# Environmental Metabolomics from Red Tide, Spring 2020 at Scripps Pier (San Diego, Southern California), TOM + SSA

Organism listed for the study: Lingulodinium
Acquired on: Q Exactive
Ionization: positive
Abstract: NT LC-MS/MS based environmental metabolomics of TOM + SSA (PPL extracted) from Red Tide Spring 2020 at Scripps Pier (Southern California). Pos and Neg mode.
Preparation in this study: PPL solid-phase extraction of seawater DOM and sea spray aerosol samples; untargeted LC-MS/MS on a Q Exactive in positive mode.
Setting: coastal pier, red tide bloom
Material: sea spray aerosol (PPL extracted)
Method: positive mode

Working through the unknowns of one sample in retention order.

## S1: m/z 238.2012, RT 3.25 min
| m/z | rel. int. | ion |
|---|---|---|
| 117.091 | 100 | C6H13O2+ loss of C5H15NO2 |
| 193.143 | 87 | C9H21O4+ loss of C2H7N |
| 101.060 | 87 | C5H9O2+ loss of C6H19NO2 |
| 220.169 | 42 |  |
| 150.091 | 37 |  |
| 87.045 | 29 | C4H7O2+ loss of C7H21NO2 |
| 220.134 | 19 |  |
| 148.112 | 19 |  |
| 192.138 | 18 |  |
| 103.076 | 16 | C5H11O2+ loss of C6H17NO2 |
| 220.098 | 14 |  |
| 175.133 | 12 | C9H19O3+ loss of C2H9NO |
| 115.076 | 11 | C6H11O2+ loss of C5H17NO2 |
| 97.065 | 11 | C6H9O+ loss of C5H19NO3 |
| 95.050 | 11 | C6H7O+ loss of C5H21NO3 |
| 138.127 | 11 |  |
| 123.081 | 10 |  |
| 81.070 | 10 | C6H9+ loss of C5H19NO4 |
| 94.065 | 10 |  |
| 99.081 | 9 | C6H11O+ loss of C5H17NO3 |
| 113.060 | 9 | C6H9O2+ loss of C5H19NO2 |
| 88.048 | 9 |  |
| 151.076 | 8 |  |
| 93.070 | 8 | C7H9+ loss of C4H19NO4 |
| 135.081 | 7 |  |
| 189.044 | 7 |  |
| 180.139 | 7 |  |
| 109.102 | 6 | C8H13+ loss of C3H15NO4 |
| 96.081 | 6 |  |
| 80.050 | 6 |  |
| 127.039 | 6 |  |
| 122.097 | 6 |  |
| 215.022 | 6 |  |
| 135.102 | 6 | C6H15O3+ loss of C5H13NO |
| 163.112 | 6 |  |
| 196.095 | 6 |  |
Assignment: C11H28NO4+; most likely C11H24O4 as [M+NH4]+. No structure assigned. A better scan would help confirm this. Estimated probability 0.76.

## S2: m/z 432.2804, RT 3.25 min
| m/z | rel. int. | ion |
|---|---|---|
| 89.060 | 100 | C4H9O2+ (*CCOCCO) |
| 133.086 | 68 |  |
| 177.112 | 17 | C8H17O4+ (*CCOCCOCCOCCO) |
| 415.254 | 16 | C18H39O10+ loss of NH3 |
| 87.045 | 6 | C4H7O2+ |
| 131.070 | 3 |  |
| 371.229 | 3 |  |
| 221.139 | 2 |  |
| 327.201 | 2 |  |
Assignment: Likely Nonaethylene glycol, OCCOCCOCCOCCOCCOCCOCCOCCOCCO (C18H38O10, [M+NH4]+). Estimated probability 0.88.
Structure candidates for C18H38O10 [M+NH4]+, most likely first: Nonaethylene glycol, OCCOCCOCCOCCOCCOCCOCCOCCOCCO, p=88% | something else, p=12%

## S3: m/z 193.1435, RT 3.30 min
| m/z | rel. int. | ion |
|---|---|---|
| 117.091 | 100 | C6H13O2+ loss of C3H8O2 |
| 151.075 | 27 |  |
| 147.081 | 20 |  |
| 165.091 | 18 |  |
| 105.070 | 18 | C8H9+ loss of CH12O4 |
| 119.086 | 15 |  |
| 133.101 | 14 |  |
| 175.075 | 13 |  |
| 109.065 | 12 | C7H9O+ loss of C2H12O3 |
| 95.050 | 11 | C6H7O+ loss of C3H14O3 |
| 135.081 | 10 |  |
| 123.081 | 10 |  |
| 91.055 | 10 | C7H7+ loss of C2H14O4 |
| 175.111 | 9 |  |
| 193.142 | 9 | C9H21O4+ precursor |
| 133.065 | 8 |  |
| 147.117 | 8 |  |
| 93.070 | 8 | C7H9+ loss of C2H12O4 |
| 175.040 | 7 |  |
| 99.081 | 7 | C6H11O+ loss of C3H10O3 |
| 81.071 | 7 | C6H9+ loss of C3H12O4 |
| 107.086 | 6 | C8H11+ loss of CH10O4 |
| 107.049 | 6 |  |
| 95.086 | 6 | C7H11+ loss of C2H10O4 |
| 147.044 | 5 |  |
| 137.096 | 5 |  |
| 97.065 | 5 | C6H9O+ loss of C3H12O3 |
| 129.070 | 4 |  |
| 79.055 | 4 | C6H7+ loss of C3H14O4 |
| 151.112 | 4 |  |
| 137.060 | 4 |  |
| 131.086 | 4 |  |
| 109.102 | 4 |  |
| 165.055 | 4 |  |
| 99.045 | 4 |  |
| 123.045 | 4 |  |
Assignment: C9H21O4+; most likely C9H20O4 as [M+H]+. No structure assigned. Estimated probability 0.87.
